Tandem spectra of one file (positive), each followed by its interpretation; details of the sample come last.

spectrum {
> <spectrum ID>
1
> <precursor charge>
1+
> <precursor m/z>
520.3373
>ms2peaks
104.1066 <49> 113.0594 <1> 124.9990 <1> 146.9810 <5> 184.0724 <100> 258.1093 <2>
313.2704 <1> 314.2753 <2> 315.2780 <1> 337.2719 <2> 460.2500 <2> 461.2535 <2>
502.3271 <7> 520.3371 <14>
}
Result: Assigned ions: 502.3271 C26H49NO6P+, 184.0724 C5H15NO4P+, 104.1066 C5H14NO+. Likely formula C26H50NO7P ([M+H]+, ion C26H51NO7P+). Class: Glycerophospholipids. Eluted at 14.8 min.

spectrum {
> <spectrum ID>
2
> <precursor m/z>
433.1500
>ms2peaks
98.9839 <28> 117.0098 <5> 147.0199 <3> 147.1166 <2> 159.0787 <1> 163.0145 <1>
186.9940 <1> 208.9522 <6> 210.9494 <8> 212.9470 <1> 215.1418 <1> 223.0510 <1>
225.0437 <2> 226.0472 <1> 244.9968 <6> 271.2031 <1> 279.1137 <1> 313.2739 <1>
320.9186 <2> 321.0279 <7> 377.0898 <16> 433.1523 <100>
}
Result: Losses from the precursor: C4H8 to 377.0898. Fragments with one fitting formula: 147.1166 C11H15+. Eluted at 15.0 min.

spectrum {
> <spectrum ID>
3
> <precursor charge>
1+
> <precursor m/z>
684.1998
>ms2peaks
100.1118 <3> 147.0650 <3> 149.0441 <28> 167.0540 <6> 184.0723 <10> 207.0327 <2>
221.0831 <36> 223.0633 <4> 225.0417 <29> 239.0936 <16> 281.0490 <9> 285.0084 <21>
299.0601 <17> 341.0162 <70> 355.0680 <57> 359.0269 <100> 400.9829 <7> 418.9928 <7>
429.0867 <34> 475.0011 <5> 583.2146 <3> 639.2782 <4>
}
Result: Reads as siloxane background ion. Eluted at 15.4 min.

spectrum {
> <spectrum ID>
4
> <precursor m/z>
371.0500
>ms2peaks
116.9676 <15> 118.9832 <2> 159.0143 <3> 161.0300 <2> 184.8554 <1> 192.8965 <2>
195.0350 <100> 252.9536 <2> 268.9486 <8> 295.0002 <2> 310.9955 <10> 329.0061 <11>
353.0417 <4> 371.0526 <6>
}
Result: Tentative formulas, best first: C15H16FN2O4S2+ 0.36. Eluted at 15.5 min.

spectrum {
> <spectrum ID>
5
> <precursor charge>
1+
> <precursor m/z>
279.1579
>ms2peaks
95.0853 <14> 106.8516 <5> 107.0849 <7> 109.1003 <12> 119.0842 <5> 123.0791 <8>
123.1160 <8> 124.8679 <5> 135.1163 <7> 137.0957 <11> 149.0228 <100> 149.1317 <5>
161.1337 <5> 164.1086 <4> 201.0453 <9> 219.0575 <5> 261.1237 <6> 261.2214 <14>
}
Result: Peaks explained: 149.0228 C8H5O3+, 109.1003 C8H13+, 95.0853 C7H11+. Likely formula C16H22O4 ([M+H]+, ion C16H23O4+). Class: Benzene and substituted derivatives. Eluted at 15.6 min.
Ranked candidates for C16H22O4 [M+H]+: Dibutyl phthalate, CCCCOC(=O)c1ccccc1C(=O)OCCCC, p=0.30; Diisobutyl phthalate, CC(C)COC(=O)c1ccccc1C(=O)OCC(C)C, p=0.07; MEHP, CCCCC(CC)COC(=O)c1ccccc1C(=O)O, p=0.05; none of these, p=0.58

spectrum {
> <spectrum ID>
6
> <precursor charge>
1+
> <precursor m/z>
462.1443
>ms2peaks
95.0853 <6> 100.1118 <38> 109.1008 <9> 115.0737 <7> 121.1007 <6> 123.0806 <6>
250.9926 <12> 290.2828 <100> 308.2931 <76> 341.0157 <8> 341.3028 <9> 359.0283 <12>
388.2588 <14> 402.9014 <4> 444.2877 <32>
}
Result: Reads as siloxane background ion. A better scan would help confirm this. Eluted at 15.7 min.

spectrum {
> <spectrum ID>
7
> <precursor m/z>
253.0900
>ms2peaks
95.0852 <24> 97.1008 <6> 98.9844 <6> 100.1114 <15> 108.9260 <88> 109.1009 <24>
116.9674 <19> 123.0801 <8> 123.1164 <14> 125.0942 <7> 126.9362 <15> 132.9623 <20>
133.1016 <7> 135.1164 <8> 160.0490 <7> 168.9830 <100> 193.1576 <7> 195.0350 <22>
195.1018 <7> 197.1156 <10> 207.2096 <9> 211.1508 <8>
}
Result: Fragments with one fitting formula: 123.1164 C9H15+, 109.1009 C8H13+, 95.0852 C7H11+. Eluted at 16.1 min.

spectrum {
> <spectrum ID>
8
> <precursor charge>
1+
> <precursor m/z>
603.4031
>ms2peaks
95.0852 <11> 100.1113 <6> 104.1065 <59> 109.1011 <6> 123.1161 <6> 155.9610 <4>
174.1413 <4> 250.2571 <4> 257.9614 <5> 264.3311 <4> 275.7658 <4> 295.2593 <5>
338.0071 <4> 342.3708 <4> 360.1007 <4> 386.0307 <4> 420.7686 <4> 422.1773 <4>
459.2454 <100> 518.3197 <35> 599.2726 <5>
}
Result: Fragments with one fitting formula: 109.1011 C8H13+, 104.1065 C5H14NO+, 95.0852 C7H11+. Eluted at 16.4 min.

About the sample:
Organism or sample type: Mus musculus
Instrument: LTQ Orbitrap Velos
Method: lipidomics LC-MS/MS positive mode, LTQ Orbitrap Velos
Time: 1 days
Material: lung
Data set: Mouse lung lipidome response to a wild type infectious clone of H7N9 Influenza virus and mutants
Keywords: omics, lipidomics, H7N9
